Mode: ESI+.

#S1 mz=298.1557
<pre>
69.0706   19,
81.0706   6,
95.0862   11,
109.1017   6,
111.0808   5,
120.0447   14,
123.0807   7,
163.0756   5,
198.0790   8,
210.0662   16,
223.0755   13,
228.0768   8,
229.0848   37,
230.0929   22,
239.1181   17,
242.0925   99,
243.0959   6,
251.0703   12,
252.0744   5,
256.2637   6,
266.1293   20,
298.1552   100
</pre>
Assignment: Reads as calcium adduct ion (CaC11H27N2O3Na+). RT 2009 s.

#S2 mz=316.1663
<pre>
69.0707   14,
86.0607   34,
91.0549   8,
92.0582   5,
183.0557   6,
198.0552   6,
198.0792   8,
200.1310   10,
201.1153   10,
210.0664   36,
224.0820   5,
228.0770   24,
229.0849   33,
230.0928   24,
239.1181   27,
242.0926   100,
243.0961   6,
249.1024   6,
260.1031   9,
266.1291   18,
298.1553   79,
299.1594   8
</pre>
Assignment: Reads as calcium adduct ion (CaC11H29N2O4Na+). RT 2005 s.

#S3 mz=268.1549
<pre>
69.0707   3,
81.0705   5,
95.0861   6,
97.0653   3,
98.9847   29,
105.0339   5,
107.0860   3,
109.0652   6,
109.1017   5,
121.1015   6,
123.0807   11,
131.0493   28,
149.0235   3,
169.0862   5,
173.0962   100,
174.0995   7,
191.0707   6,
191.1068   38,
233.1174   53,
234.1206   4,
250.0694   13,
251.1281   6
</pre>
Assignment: Low-mass fragments fit 169.0862 C9H13O3+, 123.0807 C8H11O+, 121.1015 C9H13+, 109.0652 C7H9O+, 95.0861 C7H11+. RT 2003 s.

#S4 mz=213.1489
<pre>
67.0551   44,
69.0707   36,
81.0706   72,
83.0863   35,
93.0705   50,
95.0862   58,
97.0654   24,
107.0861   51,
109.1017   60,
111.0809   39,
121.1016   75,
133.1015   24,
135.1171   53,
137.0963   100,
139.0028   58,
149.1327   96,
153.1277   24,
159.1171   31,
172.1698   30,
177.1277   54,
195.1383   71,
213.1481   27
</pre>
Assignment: Low-mass fragments fit 153.1277 C10H17O+, 149.1327 C11H17+, 137.0963 C9H13O+, 135.1171 C10H15+, 121.1016 C9H13+, 111.0809 C7H11O+, 109.1017 C8H13+, 107.0861 C8H11+, 97.0654 C6H9O+, 95.0862 C7H11+, 93.0705 C7H9+. RT 2006 s.

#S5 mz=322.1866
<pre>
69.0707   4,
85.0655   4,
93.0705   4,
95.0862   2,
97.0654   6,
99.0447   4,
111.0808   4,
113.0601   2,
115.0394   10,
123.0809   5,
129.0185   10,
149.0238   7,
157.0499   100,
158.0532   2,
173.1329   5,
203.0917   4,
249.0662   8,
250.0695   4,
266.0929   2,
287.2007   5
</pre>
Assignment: Low-mass fragments fit 115.0394 C5H7O3+, 97.0654 C6H9O+. RT 2008 s.

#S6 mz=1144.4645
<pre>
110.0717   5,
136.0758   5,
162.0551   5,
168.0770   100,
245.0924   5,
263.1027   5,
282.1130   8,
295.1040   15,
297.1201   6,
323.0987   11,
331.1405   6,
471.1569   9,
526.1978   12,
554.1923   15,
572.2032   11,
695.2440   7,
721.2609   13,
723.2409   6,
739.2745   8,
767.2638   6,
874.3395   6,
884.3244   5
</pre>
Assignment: Low-mass fragments fit 168.0770 C7H10N3O2+, 136.0758 C8H10NO+, 110.0717 C5H8N3+. RT 1999 s.

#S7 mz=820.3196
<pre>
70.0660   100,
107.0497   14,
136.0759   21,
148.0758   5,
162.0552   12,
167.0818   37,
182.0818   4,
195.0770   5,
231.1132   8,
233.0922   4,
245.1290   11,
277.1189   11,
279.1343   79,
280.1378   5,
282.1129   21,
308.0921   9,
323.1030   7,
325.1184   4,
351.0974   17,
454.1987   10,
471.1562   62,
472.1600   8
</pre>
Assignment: Low-mass fragments fit 167.0818 C8H11N2O2+, 136.0759 C8H10NO+, 107.0497 C7H7O+. RT 1998 s.

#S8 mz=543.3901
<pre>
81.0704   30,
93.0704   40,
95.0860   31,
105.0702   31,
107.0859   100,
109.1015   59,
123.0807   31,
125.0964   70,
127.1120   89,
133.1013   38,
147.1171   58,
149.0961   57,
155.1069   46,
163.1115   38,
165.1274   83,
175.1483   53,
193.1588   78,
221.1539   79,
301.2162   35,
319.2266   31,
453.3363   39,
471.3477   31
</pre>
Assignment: Low-mass fragments fit 165.1274 C11H17O+, 155.1069 C9H15O2+, 149.0961 C10H13O+, 147.1171 C11H15+, 133.1013 C10H13+, 127.1120 C8H15O+, 125.0964 C8H13O+, 123.0807 C8H11O+, 109.1015 C8H13+, 107.0859 C8H11+, 105.0702 C8H9+, 95.0860 C7H11+, 93.0704 C7H9+, 81.0704 C6H9+. RT 1999 s.

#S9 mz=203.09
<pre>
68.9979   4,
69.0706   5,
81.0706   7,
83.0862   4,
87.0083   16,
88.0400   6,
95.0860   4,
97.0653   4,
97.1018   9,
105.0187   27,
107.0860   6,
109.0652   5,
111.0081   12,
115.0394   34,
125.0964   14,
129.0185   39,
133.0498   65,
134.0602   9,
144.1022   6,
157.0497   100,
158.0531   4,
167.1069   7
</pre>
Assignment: Low-mass fragments fit 157.0497 C7H9O4+, 133.0498 C5H9O4+, 129.0185 C5H5O4+, 125.0964 C8H13O+, 115.0394 C5H7O3+, 109.0652 C7H9O+, 105.0187 C3H5O4+. RT 1998 s.

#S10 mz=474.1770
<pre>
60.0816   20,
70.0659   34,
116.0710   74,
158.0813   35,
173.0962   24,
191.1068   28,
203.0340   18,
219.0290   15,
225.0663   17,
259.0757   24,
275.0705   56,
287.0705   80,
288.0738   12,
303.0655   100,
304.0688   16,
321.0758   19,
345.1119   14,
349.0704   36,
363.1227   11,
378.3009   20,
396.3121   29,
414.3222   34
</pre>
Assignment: Low-mass fragments fit 158.0813 C7H12NO3+, 116.0710 C5H10NO2+. RT 2004 s.

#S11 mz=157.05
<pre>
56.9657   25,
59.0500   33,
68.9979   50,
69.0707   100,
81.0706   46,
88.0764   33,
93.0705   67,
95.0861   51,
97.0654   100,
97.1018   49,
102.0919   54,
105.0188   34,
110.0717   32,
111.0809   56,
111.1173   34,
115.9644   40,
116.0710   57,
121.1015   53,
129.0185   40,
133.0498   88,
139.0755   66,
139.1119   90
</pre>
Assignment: Low-mass fragments fit 129.0185 C5H5O4+, 105.0188 C3H5O4+, 97.0654 C6H9O+. RT 2007 s.

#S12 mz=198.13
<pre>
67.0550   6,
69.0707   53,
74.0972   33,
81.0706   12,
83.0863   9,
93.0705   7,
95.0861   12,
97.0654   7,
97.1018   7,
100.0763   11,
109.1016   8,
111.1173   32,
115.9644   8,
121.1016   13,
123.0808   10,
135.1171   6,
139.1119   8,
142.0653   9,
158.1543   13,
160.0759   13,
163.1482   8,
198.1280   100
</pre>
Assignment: Low-mass fragments fit 135.1171 C10H15+, 121.1016 C9H13+, 111.1173 C8H15+, 109.1016 C8H13+, 97.1018 C7H13+, 95.0861 C7H11+, 93.0705 C7H9+. RT 2002 s.

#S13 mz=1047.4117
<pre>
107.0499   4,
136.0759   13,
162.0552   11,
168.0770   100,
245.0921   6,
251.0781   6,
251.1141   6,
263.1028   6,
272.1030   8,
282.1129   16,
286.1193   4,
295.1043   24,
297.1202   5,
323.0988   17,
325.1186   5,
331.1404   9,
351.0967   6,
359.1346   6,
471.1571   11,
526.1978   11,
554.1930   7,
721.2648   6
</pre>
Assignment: Low-mass fragments fit 168.0770 C7H10N3O2+, 136.0759 C8H10NO+. RT 2001 s.

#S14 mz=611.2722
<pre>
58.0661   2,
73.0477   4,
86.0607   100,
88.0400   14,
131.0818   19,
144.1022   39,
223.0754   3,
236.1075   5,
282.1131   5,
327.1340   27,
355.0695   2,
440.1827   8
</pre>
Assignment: Low-mass fragments fit 144.1022 C7H14NO2+, 131.0818 C5H11N2O2+. RT 2003 s.

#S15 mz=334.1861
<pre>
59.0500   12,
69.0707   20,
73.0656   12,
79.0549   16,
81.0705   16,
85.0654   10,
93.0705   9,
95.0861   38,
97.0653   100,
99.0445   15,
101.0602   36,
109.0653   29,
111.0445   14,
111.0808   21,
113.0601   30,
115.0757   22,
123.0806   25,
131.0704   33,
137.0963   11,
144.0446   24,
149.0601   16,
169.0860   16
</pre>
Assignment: Low-mass fragments fit 137.0963 C9H13O+, 131.0704 C6H11O3+, 123.0806 C8H11O+, 115.0757 C6H11O2+, 113.0601 C6H9O2+, 111.0808 C7H11O+, 111.0445 C6H7O2+, 109.0653 C7H9O+, 101.0602 C5H9O2+, 99.0445 C5H7O2+, 97.0653 C6H9O+, 95.0861 C7H11+, 93.0705 C7H9+, 85.0654 C5H9O+. RT 2001 s.

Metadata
Organism or sample type: Aspergillus terreus
Acquired on: Q Exactive
Title: FAC-MS A terreus
